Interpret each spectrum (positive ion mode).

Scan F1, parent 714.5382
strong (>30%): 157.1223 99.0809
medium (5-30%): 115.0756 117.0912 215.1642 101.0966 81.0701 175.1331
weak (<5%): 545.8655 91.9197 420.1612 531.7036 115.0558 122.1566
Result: Best ion formula, uncertain: C36H76NO12+. (p = 0.69). Eluted at 412 s.
Annotated peaks: m/z 215.1642 C12H23O3+; m/z 175.1331 C9H19O3+; m/z 157.1223 C9H17O2+; m/z 117.0912 C6H13O2+; m/z 115.0756 C6H11O2+; m/z 101.0966 C6H13O+; m/z 99.0809 C6H11O+; m/z 81.0701 C6H9+
Chance of each structure for C36H72O12 [M+NH4]+: C=CCOCC(C)OCC(C)OCC(C)OCC(C)OCC(C)OCC(C)OCC(C)OCC(C)OCC(C)OCC(C)OCC(C)O (in silico), p=0.17; none of these, p=0.83

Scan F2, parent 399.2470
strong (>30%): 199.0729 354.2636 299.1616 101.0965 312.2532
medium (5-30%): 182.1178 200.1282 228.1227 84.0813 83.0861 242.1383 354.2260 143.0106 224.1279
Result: Precursor loses CH3NO to 354.2260. Fragments with one fitting formula: 84.0813 C5H10N+, 83.0861 C6H11+. No formula scored well. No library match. Eluted at 404 s.

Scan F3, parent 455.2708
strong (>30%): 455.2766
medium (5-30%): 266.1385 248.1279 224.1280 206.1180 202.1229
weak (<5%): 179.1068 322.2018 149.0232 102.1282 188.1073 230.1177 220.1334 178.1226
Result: Fragments with one fitting formula: 102.1282 C6H16N+. No formula scored well. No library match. Eluted at 416 s.

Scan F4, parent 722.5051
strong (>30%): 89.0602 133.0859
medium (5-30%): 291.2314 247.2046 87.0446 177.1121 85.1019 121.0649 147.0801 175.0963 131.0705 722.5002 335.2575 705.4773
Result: Tentatively CCCCCCCCCc1ccc(OCCOCCOCCOCCOCCOCCOCCOCCOCCOCCOCCO)cc1 or a related isomer (C37H68O12, [M+NH4]+). Likely class: Phenol ethers. (p = 0.52). Eluted at 409 s.
Annotated peaks: m/z 722.5002 C37H72NO12+ (precursor); m/z 705.4773 C37H69O12+; m/z 335.2575 C21H35O3+; m/z 291.2314 C19H31O2+; m/z 247.2046 C17H27O+; m/z 177.1121 C8H17O4+; m/z 175.0963 C8H15O4+; m/z 147.0801 C10H11O+; m/z 133.0859 C6H13O3+; m/z 131.0705 C6H11O3+; m/z 121.0649 C8H9O+; m/z 89.0602 C4H9O2+; m/z 87.0446 C4H7O2+; m/z 85.1019 C6H13+
Chance of each structure for C37H68O12 [M+NH4]+: CCCCCCCCCc1ccc(OCCOCCOCCOCCOCCOCCOCCOCCOCCOCCOCCO)cc1, p=0.34; CCCCCCC(C)(C)c1ccc(OCCOCCOCCOCCOCCOCCOCCOCCOCCOCCOCCO)cc1, p=0.09; CCC(C)CCC(CC)c1ccc(OCCOCCOCCOCCOCCOCCOCCOCCOCCOCCOCCO)cc1, p=0.04; none of these, p=0.53

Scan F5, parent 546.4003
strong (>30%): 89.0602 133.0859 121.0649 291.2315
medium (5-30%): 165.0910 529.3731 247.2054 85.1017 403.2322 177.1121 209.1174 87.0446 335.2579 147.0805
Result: Tentatively CCCCCCCCCc1ccc(OCCOCCOCCOCCOCCOCCOCCO)cc1 or a related isomer (C29H52O8, [M+NH4]+). Likely class: Benzene and substituted derivatives. (p = 0.52). Eluted at 411 s.
Annotated peaks: m/z 529.3731 C29H53O8+; m/z 403.2322 C20H35O8+; m/z 291.2315 C19H31O2+; m/z 247.2054 C17H27O+; m/z 209.1174 C12H17O3+; m/z 165.0910 C10H13O2+; m/z 147.0805 C10H11O+; m/z 121.0649 C8H9O+; m/z 87.0446 C4H7O2+; m/z 85.1017 C6H13+
Chance of each structure for C29H52O8 [M+NH4]+: CCCCCCCCCc1ccc(OCCOCCOCCOCCOCCOCCOCCO)cc1, p=0.22; CCCCCCC(C)(C)c1ccc(OCCOCCOCCOCCOCCOCCOCCO)cc1, p=0.18; none of these, p=0.60

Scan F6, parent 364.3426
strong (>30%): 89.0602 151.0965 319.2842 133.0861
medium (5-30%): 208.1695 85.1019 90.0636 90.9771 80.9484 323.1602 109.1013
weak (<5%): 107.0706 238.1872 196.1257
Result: Likely formula C20H42O4 ([M+NH4]+, ion C20H46NO4+). Likely class: Organooxygen compounds. (p = 0.87). Eluted at 420 s.
Annotated peaks: m/z 319.2842 C18H39O4+; m/z 151.0965 C6H15O4+; m/z 109.1013 C8H13+; m/z 107.0706 C4H11O3+; m/z 85.1019 C6H13+
Chance of each structure for C20H42O4 [M+NH4]+: 2-[2-(2-tetradecoxyethoxy)ethoxy]ethanol, CCCCCCCCCCCCCCOCCOCCOCCO, p=0.45; none of these, p=0.55

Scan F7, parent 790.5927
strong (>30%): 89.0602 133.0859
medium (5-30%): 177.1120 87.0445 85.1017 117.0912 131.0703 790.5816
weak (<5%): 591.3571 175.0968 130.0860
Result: Likely formula C39H80O14 ([M+NH4]+, ion C39H84NO14+). Likely class: Organooxygen compounds. (p = 0.75). Eluted at 418 s.
Annotated peaks: m/z 790.5816 C39H84NO14+ (precursor); m/z 177.1120 C8H17O4+; m/z 133.0859 C6H13O3+; m/z 131.0703 C6H11O3+; m/z 117.0912 C6H13O2+; m/z 89.0602 C4H9O2+; m/z 87.0445 C4H7O2+; m/z 85.1017 C6H13+
Chance of each structure for C39H80O14 [M+NH4]+: CCCCCCCCCCCCCOCCOCCOCCOCCOCCOCCOCCOCCOCCOCCOCCOCCOCCO, p=0.30; CCCCCCCCCCCC(C)OCCOCCOCCOCCOCCOCCOCCOCCOCCOCCOCCOCCOCCO (in silico), p=0.04; CC(C)CCCCCCCCCCOCCOCCOCCOCCOCCOCCOCCOCCOCCOCCOCCOCCOCCO, p=0.04; none of these, p=0.62

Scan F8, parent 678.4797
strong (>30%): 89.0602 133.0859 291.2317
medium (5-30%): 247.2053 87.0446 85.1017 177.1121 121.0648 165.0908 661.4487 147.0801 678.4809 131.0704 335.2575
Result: Tentatively CCCCCCCCCc1ccc(OCCOCCOCCOCCOCCOCCOCCOCCOCCOCCO)cc1 or a related isomer (C35H64O11, [M+NH4]+). Likely class: Phenol ethers. (p = 0.52). Eluted at 408 s.
Annotated peaks: m/z 678.4809 C35H68NO11+ (precursor); m/z 661.4487 C35H65O11+; m/z 335.2575 C21H35O3+; m/z 291.2317 C19H31O2+; m/z 247.2053 C17H27O+; m/z 177.1121 C8H17O4+; m/z 165.0908 C10H13O2+; m/z 147.0801 C10H11O+; m/z 133.0859 C6H13O3+; m/z 131.0704 C6H11O3+; m/z 121.0648 C8H9O+; m/z 89.0602 C4H9O2+; m/z 87.0446 C4H7O2+; m/z 85.1017 C6H13+
Chance of each structure for C35H64O11 [M+NH4]+: CCCCCCCCCc1ccc(OCCOCCOCCOCCOCCOCCOCCOCCOCCOCCO)cc1, p=0.18; CCCCCCC(C)(C)c1ccc(OCCOCCOCCOCCOCCOCCOCCOCCOCCOCCO)cc1, p=0.14; CC(C)CC(C)CC(C)c1ccc(OCCOCCOCCOCCOCCOCCOCCOCCOCCOCCO)cc1, p=0.06; none of these, p=0.62

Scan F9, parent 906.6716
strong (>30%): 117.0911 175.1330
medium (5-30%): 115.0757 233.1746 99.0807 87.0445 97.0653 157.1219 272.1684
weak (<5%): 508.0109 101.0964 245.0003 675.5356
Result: Likely CC(O)COC(C)COC(C)COC(C)COC(C)COC(C)COC(C)COC(C)COC(C)COC(C)COC(C)COC(C)COC(C)COC(C)COC(C)CO (C45H92O16, [M+NH4]+). Likely class: Organooxygen compounds. (p = 0.77). Eluted at 405 s.
Annotated peaks: m/z 233.1746 C12H25O4+; m/z 175.1330 C9H19O3+; m/z 157.1219 C9H17O2+; m/z 117.0911 C6H13O2+; m/z 115.0757 C6H11O2+; m/z 101.0964 C6H13O+; m/z 99.0807 C6H11O+; m/z 97.0653 C6H9O+; m/z 87.0445 C4H7O2+
Chance of each structure for C45H92O16 [M+NH4]+: CC(O)COC(C)COC(C)COC(C)COC(C)COC(C)COC(C)COC(C)COC(C)COC(C)COC(C)COC(C)COC(C)COC(C)COC(C)CO, p=0.77; none of these, p=0.23

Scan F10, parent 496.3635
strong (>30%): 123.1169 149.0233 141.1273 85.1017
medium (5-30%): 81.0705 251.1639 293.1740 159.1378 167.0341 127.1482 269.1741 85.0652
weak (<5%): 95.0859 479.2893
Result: Best ion formula, uncertain: C28H50NO6+. A better scan would help confirm this. (p = 0.69). Eluted at 413 s.
Annotated peaks: m/z 293.1740 C17H25O4+; m/z 269.1741 C15H25O4+; m/z 251.1639 C15H23O3+; m/z 167.0341 C8H7O4+; m/z 159.1378 C9H19O2+; m/z 149.0233 C8H5O3+; m/z 141.1273 C9H17O+; m/z 127.1482 C9H19+; m/z 123.1169 C9H15+; m/z 95.0859 C7H11+; m/z 85.1017 C6H13+; m/z 85.0652 C5H9O+; m/z 81.0705 C6H9+

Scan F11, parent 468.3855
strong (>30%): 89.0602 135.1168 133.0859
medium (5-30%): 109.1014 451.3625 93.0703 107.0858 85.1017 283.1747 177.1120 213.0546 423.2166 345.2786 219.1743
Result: Best ion formula, uncertain: C24H54NO7+. A better scan would help confirm this. (p = 0.66). Eluted at 419 s.
Annotated peaks: m/z 451.3625 C24H51O7+; m/z 283.1747 C12H27O7+; m/z 219.1743 C15H23O+; m/z 135.1168 C10H15+; m/z 109.1014 C8H13+; m/z 107.0858 C8H11+; m/z 93.0703 C7H9+; m/z 85.1017 C6H13+
Chance of each structure for C24H50O7 [M+NH4]+: Hexaethylene glycol monododecyl ether, CCCCCCCCCCCCOCCOCCOCCOCCOCCOCCO, p=0.24; CCCCCCCCCCC(C)OCCOCCOCCOCCOCCOCCO (in silico), p=0.03; none of these, p=0.73

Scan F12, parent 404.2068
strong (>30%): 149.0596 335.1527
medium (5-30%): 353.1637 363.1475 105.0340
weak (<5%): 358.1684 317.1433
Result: Best ion formula, uncertain: C22H30NO6+. (p = 0.70). Eluted at 389 s.
Annotated peaks: m/z 353.1637 C21H23NO4+•; m/z 335.1527 C21H21NO3+•; m/z 149.0596 C9H9O2+; m/z 105.0340 C7H5O+

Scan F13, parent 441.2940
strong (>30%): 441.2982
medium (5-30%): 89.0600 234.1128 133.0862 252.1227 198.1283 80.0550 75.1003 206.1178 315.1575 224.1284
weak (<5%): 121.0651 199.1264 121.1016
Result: Best ion formula, uncertain: C26H42NaO4+. Another ion of the same compound would help confirm this. Eluted at 409 s.

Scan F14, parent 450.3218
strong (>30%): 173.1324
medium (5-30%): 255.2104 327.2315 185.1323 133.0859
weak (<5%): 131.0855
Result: Likely CC(C)c1ccc2c(c1)CCC1C(C)(C(=O)OCCOCCOCCO)CCCC21C (C26H40O5, [M+NH4]+). Likely class: Prenol lipids. (p = 0.75). Eluted at 413 s.
Annotated peaks: m/z 255.2104 C19H27+ (*C1(C)CCCC2(C)c3ccc(C(C)C)cc3CCC12); m/z 185.1323 C14H17+; m/z 173.1324 C13H17+
Chance of each structure for C26H40O5 [M+NH4]+: CC(C)c1ccc2c(c1)CCC1C(C)(C(=O)OCCOCCOCCO)CCCC21C, p=0.75; none of these, p=0.25

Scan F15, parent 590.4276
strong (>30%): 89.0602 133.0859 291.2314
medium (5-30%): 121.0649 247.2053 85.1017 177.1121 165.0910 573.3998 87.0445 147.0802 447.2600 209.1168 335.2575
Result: Tentatively CCCCCCCCCc1ccc(OCCOCCOCCOCCOCCOCCOCCOCCO)cc1 or a related isomer (C31H56O9, [M+NH4]+). Likely class: Phenol ethers. (p = 0.52). Eluted at 411 s.
Annotated peaks: m/z 573.3998 C31H57O9+; m/z 447.2600 C22H39O9+; m/z 291.2314 C19H31O2+; m/z 247.2053 C17H27O+; m/z 209.1168 C12H17O3+; m/z 165.0910 C10H13O2+; m/z 147.0802 C10H11O+; m/z 121.0649 C8H9O+; m/z 87.0445 C4H7O2+; m/z 85.1017 C6H13+
Chance of each structure for C31H56O9 [M+NH4]+: CCCCCCCCCc1ccc(OCCOCCOCCOCCOCCOCCOCCOCCO)cc1, p=0.30; CCCCCCC(C)(C)c1ccc(OCCOCCOCCOCCOCCOCCOCCOCCO)cc1, p=0.20; none of these, p=0.50

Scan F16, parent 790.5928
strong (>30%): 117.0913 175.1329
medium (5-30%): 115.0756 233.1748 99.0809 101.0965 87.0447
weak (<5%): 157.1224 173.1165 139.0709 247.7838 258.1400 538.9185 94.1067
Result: Likely CC(O)COC(C)COC(C)COC(C)COC(C)COC(C)COC(C)COC(C)COC(C)COC(C)COC(C)COC(C)COC(C)CO (C39H80O14, [M+NH4]+). (p = 0.75). Eluted at 393 s.
Annotated peaks: m/z 233.1748 C12H25O4+; m/z 175.1329 C9H19O3+; m/z 173.1165 C9H17O3+; m/z 157.1224 C9H17O2+; m/z 117.0913 C6H13O2+; m/z 115.0756 C6H11O2+; m/z 101.0965 C6H13O+; m/z 99.0809 C6H11O+; m/z 87.0447 C4H7O2+
Chance of each structure for C39H80O14 [M+NH4]+: CC(O)COC(C)COC(C)COC(C)COC(C)COC(C)COC(C)COC(C)COC(C)COC(C)COC(C)COC(C)COC(C)CO, p=0.75; none of these, p=0.25

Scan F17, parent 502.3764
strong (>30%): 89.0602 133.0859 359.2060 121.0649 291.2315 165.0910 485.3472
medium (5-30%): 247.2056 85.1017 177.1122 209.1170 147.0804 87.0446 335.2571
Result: Tentatively CCCCCCCCCc1ccc(OCCOCCOCCOCCOCCOCCO)cc1 or a related isomer (C27H48O7, [M+NH4]+). (p = 0.51). Eluted at 411 s.
Annotated peaks: m/z 485.3472 C27H49O7+; m/z 359.2060 C18H31O7+; m/z 247.2056 C17H27O+; m/z 209.1170 C12H17O3+; m/z 165.0910 C10H13O2+; m/z 147.0804 C10H11O+; m/z 121.0649 C8H9O+; m/z 87.0446 C4H7O2+; m/z 85.1017 C6H13+
Chance of each structure for C27H48O7 [M+NH4]+: CCCCCCC(C)(C)c1ccc(OCCOCCOCCOCCOCCOCCO)cc1, p=0.21; CCCCCCCCCc1ccc(OCCOCCOCCOCCOCCOCCO)cc1, p=0.14; none of these, p=0.65

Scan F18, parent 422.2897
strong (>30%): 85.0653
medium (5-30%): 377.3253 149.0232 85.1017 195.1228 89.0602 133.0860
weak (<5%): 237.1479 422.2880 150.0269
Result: Likely formula C24H36O5 ([M+NH4]+, ion C24H40NO5+). (p = 0.71). Eluted at 418 s.
Annotated peaks: m/z 422.2880 C24H40NO5+ (precursor); m/z 195.1228 C8H19O5+; m/z 149.0232 C8H5O3+; m/z 85.1017 C6H13+; m/z 85.0653 C5H9O+

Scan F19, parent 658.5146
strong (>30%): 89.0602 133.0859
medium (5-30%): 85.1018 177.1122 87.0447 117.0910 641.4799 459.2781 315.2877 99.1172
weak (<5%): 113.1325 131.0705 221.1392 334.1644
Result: Likely formula C33H68O11 ([M+NH4]+, ion C33H72NO11+). (p = 0.75). Eluted at 417 s.
Annotated peaks: m/z 641.4799 C33H69O11+; m/z 459.2781 C20H43O11+; m/z 315.2877 C19H39O3+; m/z 221.1392 C10H21O5+; m/z 177.1122 C8H17O4+; m/z 133.0859 C6H13O3+; m/z 131.0705 C6H11O3+; m/z 117.0910 C6H13O2+; m/z 113.1325 C8H17+; m/z 99.1172 C7H15+; m/z 89.0602 C4H9O2+; m/z 87.0447 C4H7O2+; m/z 85.1018 C6H13+
Chance of each structure for C33H68O11 [M+NH4]+: C13-Alcohol-10-ethoxylate, CCCCCCCCCCCCCOCCOCCOCCOCCOCCOCCOCCOCCOCCOCCO, p=0.22; CCCCCCCCCCCC(C)OCCOCCOCCOCCOCCOCCOCCOCCOCCOCCO, p=0.20; CC(C)CCCCCCCCCCOCCOCCOCCOCCOCCOCCOCCOCCOCCOCCO, p=0.05; none of these, p=0.53

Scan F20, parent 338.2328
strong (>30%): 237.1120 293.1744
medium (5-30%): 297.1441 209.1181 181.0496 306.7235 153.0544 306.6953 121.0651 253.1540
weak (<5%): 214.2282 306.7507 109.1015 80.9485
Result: Best ion formula, uncertain: C19H32NO4+. (p = 0.80). Eluted at 396 s.
Annotated peaks: m/z 293.1744 C17H25O4+; m/z 237.1120 C13H17O4+; m/z 209.1181 C12H17O3+; m/z 181.0496 C9H9O4+; m/z 153.0544 C8H9O3+; m/z 121.0651 C8H9O+

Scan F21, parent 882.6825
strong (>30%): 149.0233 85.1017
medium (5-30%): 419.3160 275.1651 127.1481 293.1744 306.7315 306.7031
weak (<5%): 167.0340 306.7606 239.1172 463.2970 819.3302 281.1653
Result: Fragments with one fitting formula: 127.1481 C9H19+, 85.1017 C6H13+. No formula scored well. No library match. Eluted at 399 s.

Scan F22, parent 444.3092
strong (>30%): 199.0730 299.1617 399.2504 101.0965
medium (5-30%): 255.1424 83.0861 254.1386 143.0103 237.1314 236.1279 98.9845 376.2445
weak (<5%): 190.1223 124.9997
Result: Likely formula C20H43O7P ([M+NH4]+, ion C20H47NO7P+). (p = 0.82). Eluted at 403 s.
Annotated peaks: m/z 399.2504 C18H40O7P+; m/z 299.1617 C12H28O6P+; m/z 199.0730 C6H16O5P+; m/z 143.0103 C2H8O5P+; m/z 101.0965 C6H13O+; m/z 98.9845 H4O4P+; m/z 83.0861 C6H11+
Chance of each structure for C20H43O7P [M+NH4]+: CCCCCCOCCOP(=O)(OCCOCCCC)OCCOCCCC (in silico), p=0.10; none of these, p=0.90

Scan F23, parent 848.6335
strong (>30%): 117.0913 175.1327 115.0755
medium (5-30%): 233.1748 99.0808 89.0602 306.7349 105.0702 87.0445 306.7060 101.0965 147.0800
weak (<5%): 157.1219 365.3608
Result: Likely CC(O)COC(C)COC(C)COC(C)COC(C)COC(C)COC(C)COC(C)COC(C)COC(C)COC(C)COC(C)COC(C)COC(C)CO (C42H86O15, [M+NH4]+). Likely class: Organooxygen compounds. (p = 0.76). Eluted at 400 s.
Annotated peaks: m/z 233.1748 C12H25O4+; m/z 175.1327 C9H19O3+; m/z 157.1219 C9H17O2+; m/z 147.0800 C10H11O+; m/z 117.0913 C6H13O2+; m/z 115.0755 C6H11O2+; m/z 105.0702 C8H9+; m/z 101.0965 C6H13O+; m/z 99.0808 C6H11O+; m/z 89.0602 C4H9O2+ (*COC(C)CO); m/z 87.0445 C4H7O2+
Chance of each structure for C42H86O15 [M+NH4]+: CC(O)COC(C)COC(C)COC(C)COC(C)COC(C)COC(C)COC(C)COC(C)COC(C)COC(C)COC(C)COC(C)COC(C)CO, p=0.76; none of these, p=0.24

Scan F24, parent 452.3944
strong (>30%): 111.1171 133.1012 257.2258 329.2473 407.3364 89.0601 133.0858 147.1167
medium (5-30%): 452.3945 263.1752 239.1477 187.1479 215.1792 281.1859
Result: Tentatively CCCCCCCCCCCCCCOCCOCCOCCOCCOCCO or a related isomer (C24H50O6, [M+NH4]+). Likely class: Organooxygen compounds. (p = 0.51). Eluted at 419 s.
Annotated peaks: m/z 452.3945 C24H54NO6+ (precursor); m/z 407.3364 C22H47O6+; m/z 239.1477 C10H23O6+; m/z 215.1792 C16H23+; m/z 187.1479 C14H19+; m/z 147.1167 C11H15+; m/z 133.1012 C10H13+; m/z 111.1171 C8H15+
Chance of each structure for C24H50O6 [M+NH4]+: CCCCCCCCCCCCCCOCCOCCOCCOCCOCCO, p=0.35; none of these, p=0.65

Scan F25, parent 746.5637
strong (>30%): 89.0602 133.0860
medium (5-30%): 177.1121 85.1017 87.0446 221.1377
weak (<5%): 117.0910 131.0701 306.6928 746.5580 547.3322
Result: Tentatively CCCCCCCCCCCCCOCCOCCOCCOCCOCCOCCOCCOCCOCCOCCOCCOCCO or a related isomer (C37H76O13, [M+NH4]+). (p = 0.50). Eluted at 418 s.
Annotated peaks: m/z 746.5580 C37H80NO13+ (precursor); m/z 221.1377 C10H21O5+; m/z 177.1121 C8H17O4+; m/z 133.0860 C6H13O3+; m/z 131.0701 C6H11O3+; m/z 117.0910 C6H13O2+; m/z 89.0602 C4H9O2+; m/z 87.0446 C4H7O2+; m/z 85.1017 C6H13+
Chance of each structure for C37H76O13 [M+NH4]+: CCCCCCCCCCCCCOCCOCCOCCOCCOCCOCCOCCOCCOCCOCCOCCOCCO, p=0.37; CC(C)CCCCCCCCCCOCCOCCOCCOCCOCCOCCOCCOCCOCCOCCOCCOCCO, p=0.04; none of these, p=0.59

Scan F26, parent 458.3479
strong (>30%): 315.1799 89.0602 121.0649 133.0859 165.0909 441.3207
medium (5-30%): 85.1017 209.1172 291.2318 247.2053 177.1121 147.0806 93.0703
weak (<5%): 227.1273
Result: Tentatively CCCCCCCCCc1ccc(OCCOCCOCCOCCOCCO)cc1 or a related isomer (C25H44O6, [M+NH4]+). Likely class: Benzene and substituted derivatives. (p = 0.51). Eluted at 412 s.
Annotated peaks: m/z 441.3207 C25H45O6+; m/z 315.1799 C16H27O6+; m/z 247.2053 C17H27O+; m/z 227.1273 C12H19O4+; m/z 209.1172 C12H17O3+; m/z 165.0909 C10H13O2+; m/z 147.0806 C10H11O+; m/z 121.0649 C8H9O+; m/z 93.0703 C7H9+; m/z 85.1017 C6H13+
Chance of each structure for C25H44O6 [M+NH4]+: CCCCCCC(C)(C)c1ccc(OCCOCCOCCOCCOCCO)cc1, p=0.28; CCCCCCCCCc1ccc(OCCOCCOCCOCCOCCO)cc1, p=0.14; none of these, p=0.58

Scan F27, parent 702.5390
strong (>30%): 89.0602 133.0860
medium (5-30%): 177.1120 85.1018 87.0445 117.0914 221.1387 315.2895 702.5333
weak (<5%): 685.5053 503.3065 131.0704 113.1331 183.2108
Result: Best ion formula, uncertain: C35H76NO12+. (p = 0.58). Eluted at 417 s.
Annotated peaks: m/z 702.5333 C35H76NO12+ (precursor); m/z 685.5053 C35H73O12+; m/z 503.3065 C22H47O12+; m/z 315.2895 C19H39O3+; m/z 221.1387 C10H21O5+; m/z 177.1120 C8H17O4+; m/z 133.0860 C6H13O3+; m/z 131.0704 C6H11O3+; m/z 117.0914 C6H13O2+; m/z 89.0602 C4H9O2+; m/z 87.0445 C4H7O2+; m/z 85.1018 C6H13+
Chance of each structure for C35H72O12 [M+NH4]+: CCCCCCCCCCCCCOCCOCCOCCOCCOCCOCCOCCOCCOCCOCCOCCO, p=0.41; none of these, p=0.59

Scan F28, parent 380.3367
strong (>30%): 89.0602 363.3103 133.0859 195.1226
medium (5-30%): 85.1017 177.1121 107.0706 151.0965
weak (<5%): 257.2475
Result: [M+NH4]+ of C20H42O5; probably 3,6,9,12-Tetraoxatetracosan-1-ol, CCCCCCCCCCCCOCCOCCOCCOCCO or a near isomer. Likely class: Organooxygen compounds. (p = 0.73). Eluted at 419 s.
Annotated peaks: m/z 363.3103 C20H43O5+; m/z 195.1226 C8H19O5+; m/z 151.0965 C6H15O4+; m/z 107.0706 C4H11O3+; m/z 85.1017 C6H13+
Chance of each structure for C20H42O5 [M+NH4]+: 3,6,9,12-Tetraoxatetracosan-1-ol, CCCCCCCCCCCCOCCOCCOCCOCCO, p=0.73; 2-[2-[2-[2-(3-methylundecoxy)ethoxy]ethoxy]ethoxy]ethanol, CCCCCCCCC(C)CCOCCOCCOCCOCCO, p=0.06; none of these, p=0.21

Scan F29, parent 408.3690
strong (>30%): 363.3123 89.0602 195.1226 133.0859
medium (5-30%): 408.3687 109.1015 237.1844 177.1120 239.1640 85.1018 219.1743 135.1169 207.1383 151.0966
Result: Likely formula C22H46O5 ([M+NH4]+, ion C22H50NO5+). (p = 0.77). Eluted at 419 s.
Annotated peaks: m/z 408.3687 C22H50NO5+ (precursor); m/z 363.3123 C20H43O5+; m/z 219.1743 C15H23O+; m/z 195.1226 C8H19O5+; m/z 151.0966 C6H15O4+; m/z 135.1169 C10H15+; m/z 109.1015 C8H13+; m/z 85.1018 C6H13+
Chance of each structure for C22H46O5 [M+NH4]+: 2-[2-[2-(2-tetradecoxyethoxy)ethoxy]ethoxy]ethanol, CCCCCCCCCCCCCCOCCOCCOCCOCCO, p=0.52; none of these, p=0.48

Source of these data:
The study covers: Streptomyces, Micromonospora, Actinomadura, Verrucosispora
Mass spectrometer: Q Exactive
Extract: ethyl acetate
Medium: medium A1
Time: 7 days
Method: Q Exactive, C18, positive mode
Strain: PTE-085
Material: bacterial culture crude extract
Data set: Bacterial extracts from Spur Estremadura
